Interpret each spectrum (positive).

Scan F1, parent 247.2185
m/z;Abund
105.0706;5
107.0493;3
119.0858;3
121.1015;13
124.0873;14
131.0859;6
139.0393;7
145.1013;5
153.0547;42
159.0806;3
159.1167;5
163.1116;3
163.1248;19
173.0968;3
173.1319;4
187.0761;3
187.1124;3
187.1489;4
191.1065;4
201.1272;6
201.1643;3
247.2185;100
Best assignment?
By mass alone: 145.1013 C11H13+, 131.0859 C10H11+, 121.1015 C9H13+, 119.0858 C9H11+, 105.0706 C8H9+. It comes off at 9.1 min.

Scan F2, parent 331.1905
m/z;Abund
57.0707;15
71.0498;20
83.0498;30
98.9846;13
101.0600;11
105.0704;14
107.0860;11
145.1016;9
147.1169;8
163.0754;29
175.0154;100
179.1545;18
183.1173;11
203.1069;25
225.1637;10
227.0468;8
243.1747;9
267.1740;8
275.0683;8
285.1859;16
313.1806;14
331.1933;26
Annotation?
Best ion formula, uncertain: C20H27O4+. It comes off at 9.0 min.
Peak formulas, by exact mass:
  331.1933 C20H27O4+ (precursor)
  313.1806 C20H25O3+ loss of H2O
  285.1859 C19H25O2+ loss of CH2O2
  243.1747 C17H23O+ loss of C3H4O3
  225.1637 C17H21+
  203.1069 C13H15O2+
  183.1173 C14H15+
  163.0754 C10H11O2+
  147.1169 C11H15+
  145.1016 C11H13+
  107.0860 C8H11+
  105.0704 C8H9+
  101.0600 C5H9O2+
  83.0498 C5H7O+
  71.0498 C4H7O+
  57.0707 C4H9+

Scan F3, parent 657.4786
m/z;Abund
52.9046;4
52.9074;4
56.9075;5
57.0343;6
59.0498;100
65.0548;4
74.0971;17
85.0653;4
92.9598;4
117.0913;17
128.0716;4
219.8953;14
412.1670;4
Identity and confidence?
Likely PPG (11), CC(O)COC(C)COC(C)COC(C)COC(C)COC(C)COC(C)COC(C)COC(C)COC(C)COC(C)CO (C33H68O12, [M+H]+). This scan alone may not settle the call. It comes off at 9.0 min.
Possible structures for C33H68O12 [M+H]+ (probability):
  PPG (11), CC(O)COC(C)COC(C)COC(C)COC(C)COC(C)COC(C)COC(C)COC(C)COC(C)COC(C)CO 72%
  none of these 28%
Peak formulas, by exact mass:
  117.0913 C6H13O2+
  85.0653 C5H9O+
  59.0498 C3H7O+
  57.0343 C3H5O+

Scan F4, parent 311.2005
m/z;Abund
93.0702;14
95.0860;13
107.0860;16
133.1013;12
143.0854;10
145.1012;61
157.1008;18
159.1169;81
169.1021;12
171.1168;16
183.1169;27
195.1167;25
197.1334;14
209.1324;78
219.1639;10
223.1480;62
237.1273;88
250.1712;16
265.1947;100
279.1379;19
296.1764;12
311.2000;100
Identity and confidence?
Composition C21H27O2+; not identified further. It comes off at 9.2 min.
Peak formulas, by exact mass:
  311.2000 C21H27O2+ (precursor)
  237.1273 C17H17O+ loss of C4H10O
  223.1480 C17H19+ loss of C4H8O2
  209.1324 C16H17+
  197.1334 C15H17+
  195.1167 C15H15+
  183.1169 C14H15+
  171.1168 C13H15+
  169.1021 C13H13+
  159.1169 C12H15+
  157.1008 C12H13+
  145.1012 C11H13+
  143.0854 C11H11+
  133.1013 C10H13+
  107.0860 C8H11+
  95.0860 C7H11+
  93.0702 C7H9+

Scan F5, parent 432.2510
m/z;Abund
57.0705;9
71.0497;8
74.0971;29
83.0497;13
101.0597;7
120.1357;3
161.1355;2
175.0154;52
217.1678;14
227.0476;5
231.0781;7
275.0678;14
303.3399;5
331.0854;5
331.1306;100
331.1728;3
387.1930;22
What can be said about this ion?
By mass alone: 101.0597 C5H9O2+, 83.0497 C5H7O+, 74.0971 C4H12N+, 71.0497 C4H7O+, 57.0705 C4H9+. It comes off at 9.1 min.

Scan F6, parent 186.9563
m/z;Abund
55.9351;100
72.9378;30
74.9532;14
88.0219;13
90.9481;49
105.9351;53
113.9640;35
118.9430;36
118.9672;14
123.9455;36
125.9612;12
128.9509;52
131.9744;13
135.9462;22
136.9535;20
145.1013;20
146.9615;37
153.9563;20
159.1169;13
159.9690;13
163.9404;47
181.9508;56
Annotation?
Likely inorganic or metal-containing ion. It comes off at 8.9 min.

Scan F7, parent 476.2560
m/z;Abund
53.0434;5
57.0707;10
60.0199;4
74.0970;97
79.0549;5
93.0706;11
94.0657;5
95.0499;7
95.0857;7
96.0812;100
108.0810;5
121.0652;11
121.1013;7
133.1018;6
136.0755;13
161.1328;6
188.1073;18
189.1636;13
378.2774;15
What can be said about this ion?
By mass alone: 161.1328 C12H17+, 133.1018 C10H13+, 121.1013 C9H13+, 121.0652 C8H9O+, 108.0810 C7H10N+, 96.0812 C6H10N+, 95.0857 C7H11+, 95.0499 C6H7O+, 94.0657 C6H8N+, 93.0706 C7H9+, 74.0970 C4H12N+. It comes off at 9.0 min.

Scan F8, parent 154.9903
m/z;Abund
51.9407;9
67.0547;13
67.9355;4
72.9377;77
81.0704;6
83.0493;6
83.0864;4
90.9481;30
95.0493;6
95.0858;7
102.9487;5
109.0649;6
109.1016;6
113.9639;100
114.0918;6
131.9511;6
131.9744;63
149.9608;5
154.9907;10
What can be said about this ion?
Likely inorganic or metal-containing ion. It comes off at 9.1 min.

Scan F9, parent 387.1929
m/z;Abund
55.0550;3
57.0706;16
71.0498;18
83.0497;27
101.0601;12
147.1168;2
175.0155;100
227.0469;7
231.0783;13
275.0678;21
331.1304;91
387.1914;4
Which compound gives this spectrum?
Best ion formula, uncertain: C21H27N2O5+. It comes off at 9.1 min.
Peak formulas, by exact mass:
  387.1914 C21H27N2O5+ (precursor)
  331.1304 C17H19N2O5+ loss of C4H8
  275.0678 C13H11N2O5+
  101.0601 C5H9O2+
  83.0497 C5H7O+
  71.0498 C4H7O+
  57.0706 C4H9+

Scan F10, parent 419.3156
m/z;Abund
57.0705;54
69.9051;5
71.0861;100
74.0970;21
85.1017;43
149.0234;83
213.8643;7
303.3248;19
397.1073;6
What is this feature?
Likely formula C26H42O4 ([M+H]+, ion C26H43O4+). Likely class: Benzene and substituted derivatives. It comes off at 8.8 min.
Possible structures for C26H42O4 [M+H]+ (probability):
  Diisononyl phthalate, CC(C)CCCCCCOC(=O)c1ccccc1C(=O)OCCCCCCC(C)C 30%
  Bis(3,5,5-trimethylhexyl) phthalate, CC(CCOC(=O)c1ccccc1C(=O)OCCC(C)CC(C)(C)C)CC(C)(C)C 5%
  bis(2,4-dimethylheptyl) benzene-1,2-dicarboxylate, CCCC(C)CC(C)COC(=O)c1ccccc1C(=O)OCC(C)CC(C)CCC 3%
  none of these 62%
Peak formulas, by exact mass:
  149.0234 C8H5O3+
  85.1017 C6H13+
  71.0861 C5H11+
  57.0705 C4H9+

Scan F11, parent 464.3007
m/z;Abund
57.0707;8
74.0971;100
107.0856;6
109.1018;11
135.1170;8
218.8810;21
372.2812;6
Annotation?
Best ion formula, uncertain: C26H42NO6+. It comes off at 9.1 min.
Peak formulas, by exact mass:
  135.1170 C10H15+
  109.1018 C8H13+
  107.0856 C8H11+
  74.0971 C4H12N+
  57.0707 C4H9+

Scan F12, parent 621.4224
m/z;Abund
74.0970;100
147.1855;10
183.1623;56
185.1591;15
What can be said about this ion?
By mass alone: 74.0970 C4H12N+. Formula candidates: C33H57N4O7+ (62% of fragment height). It comes off at 8.9 min.

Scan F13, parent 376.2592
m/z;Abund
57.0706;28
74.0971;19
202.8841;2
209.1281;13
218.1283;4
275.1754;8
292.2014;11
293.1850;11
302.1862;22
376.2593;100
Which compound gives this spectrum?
Likely CC(C)(C)C(=O)Nc1cc(NC(=O)C(C)(C)C)cc(NC(=O)C(C)(C)C)c1 (C21H33N3O3, [M+H]+). Likely class: Benzene and substituted derivatives. It comes off at 9.0 min.
Possible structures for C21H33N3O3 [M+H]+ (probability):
  CC(C)(C)C(=O)Nc1cc(NC(=O)C(C)(C)C)cc(NC(=O)C(C)(C)C)c1 72%
  none of these 28%
Peak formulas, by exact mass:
  376.2593 C21H34N3O3+ (precursor)
  302.1862 C17H24N3O2+ loss of C4H10O
  275.1754 C16H23N2O2+
  209.1281 C11H17N2O2+
  74.0971 C4H12N+
  57.0706 C4H9+

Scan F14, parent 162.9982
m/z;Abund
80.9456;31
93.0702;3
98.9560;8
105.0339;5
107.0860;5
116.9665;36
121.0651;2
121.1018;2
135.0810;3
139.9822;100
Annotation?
Likely inorganic or metal-containing ion. It comes off at 8.9 min.

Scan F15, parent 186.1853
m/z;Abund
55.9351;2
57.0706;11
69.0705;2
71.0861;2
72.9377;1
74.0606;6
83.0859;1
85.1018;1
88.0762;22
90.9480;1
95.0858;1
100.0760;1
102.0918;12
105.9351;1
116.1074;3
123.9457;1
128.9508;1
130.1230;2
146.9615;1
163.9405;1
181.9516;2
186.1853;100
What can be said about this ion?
[M+H]+ of C11H23NO; probably undecanamide, CCCCCCCCCCC(N)=O or a near isomer. Likely class: Fatty Acyls. It comes off at 9.2 min.
Possible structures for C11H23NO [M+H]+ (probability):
  undecanamide, CCCCCCCCCCC(N)=O 73%
  none of these 27%
Peak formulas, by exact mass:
  186.1853 C11H24NO+ (precursor)
  130.1230 C7H16NO+ loss of C4H8
  116.1074 C6H14NO+ loss of C5H10
  102.0918 C5H12NO+ loss of C6H12
  100.0760 C5H10NO+ loss of C6H14
  88.0762 C4H10NO+ loss of C7H14
  85.1018 C6H13+
  83.0859 C6H11+
  74.0606 C3H8NO+
  71.0861 C5H11+
  69.0705 C5H9+
  57.0706 C4H9+

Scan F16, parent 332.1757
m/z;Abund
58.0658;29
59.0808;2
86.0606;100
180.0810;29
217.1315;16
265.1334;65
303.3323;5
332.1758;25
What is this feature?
By mass alone: 86.0606 C4H8NO+, 58.0658 C3H8N+. It comes off at 9.0 min.

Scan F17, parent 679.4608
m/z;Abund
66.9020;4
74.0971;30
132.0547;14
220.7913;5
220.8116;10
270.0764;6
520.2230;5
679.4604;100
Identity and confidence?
Composition C33H68NaO12+; not identified further. This ion alone may not settle the call. It comes off at 9.0 min.

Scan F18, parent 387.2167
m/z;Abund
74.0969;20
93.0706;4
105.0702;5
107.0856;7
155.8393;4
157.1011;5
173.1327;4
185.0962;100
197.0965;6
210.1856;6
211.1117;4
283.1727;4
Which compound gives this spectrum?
Best ion formula, uncertain: C23H31O5+. It comes off at 9.0 min.
Possible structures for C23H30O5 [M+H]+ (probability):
  COc1ccc2c(c1)CCC1C2C(OC(C)=O)CC2(C)C(OC(C)=O)CCC12 30%
  CC(=O)OCC1c2cc(C(C)=O)ccc2C2(C)CCCC(C)(COC(C)=O)C12 8%
  none of these 62%
Peak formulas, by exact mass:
  211.1117 C15H15O+
  197.0965 C14H13O+
  185.0962 C13H13O+
  173.1327 C13H17+
  157.1011 C12H13+
  107.0856 C8H11+
  105.0702 C8H9+
  93.0706 C7H9+

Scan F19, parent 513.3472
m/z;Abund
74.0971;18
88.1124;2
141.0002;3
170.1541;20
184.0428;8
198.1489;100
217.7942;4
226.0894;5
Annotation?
By mass alone: 170.1541 C10H20NO+, 74.0971 C4H12N+. It comes off at 9.1 min.

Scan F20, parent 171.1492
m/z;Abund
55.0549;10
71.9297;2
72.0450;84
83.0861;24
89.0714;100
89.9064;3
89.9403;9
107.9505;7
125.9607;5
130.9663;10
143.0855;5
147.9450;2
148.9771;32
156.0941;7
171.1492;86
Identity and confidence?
[M+H]+ of C9H18N2O; best candidate, uncertain: 3-Cyclohexyl-1,1-dimethylurea, CN(C)C(=O)NC1CCCCC1. It comes off at 9.1 min.
Possible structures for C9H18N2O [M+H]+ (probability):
  3-Cyclohexyl-1,1-dimethylurea, CN(C)C(=O)NC1CCCCC1 55%
  none of these 45%
Peak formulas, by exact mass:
  171.1492 C9H19N2O+ (precursor)
  89.0714 C3H9N2O+ loss of C6H10
  83.0861 C6H11+ loss of C3H8N2O
  72.0450 C3H6NO+ loss of C6H13N
  55.0549 C4H7+

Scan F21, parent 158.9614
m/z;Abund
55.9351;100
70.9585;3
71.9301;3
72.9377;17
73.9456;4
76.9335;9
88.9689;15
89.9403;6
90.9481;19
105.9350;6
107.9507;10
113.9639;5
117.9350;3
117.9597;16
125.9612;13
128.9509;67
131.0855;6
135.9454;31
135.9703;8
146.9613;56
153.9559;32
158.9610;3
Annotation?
Likely inorganic or metal-containing ion. It comes off at 9.1 min.

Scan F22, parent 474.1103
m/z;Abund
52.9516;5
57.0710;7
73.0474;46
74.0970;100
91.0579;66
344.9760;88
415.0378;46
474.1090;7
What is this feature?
Mass differences fit C3H9N to 415.0378. By mass alone: 74.0970 C4H12N+. It comes off at 9.2 min.

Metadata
Source given for the study: environmental samples
Instrument: Q Exactive HF
Preparation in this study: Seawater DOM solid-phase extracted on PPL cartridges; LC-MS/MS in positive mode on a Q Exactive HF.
Sample metadata: setting: incubation experiment E3; material: seawater dissolved organic matter; method: LC-MS/MS positive mode, Q Exactive HF; extract: PPL solid-phase extraction
Data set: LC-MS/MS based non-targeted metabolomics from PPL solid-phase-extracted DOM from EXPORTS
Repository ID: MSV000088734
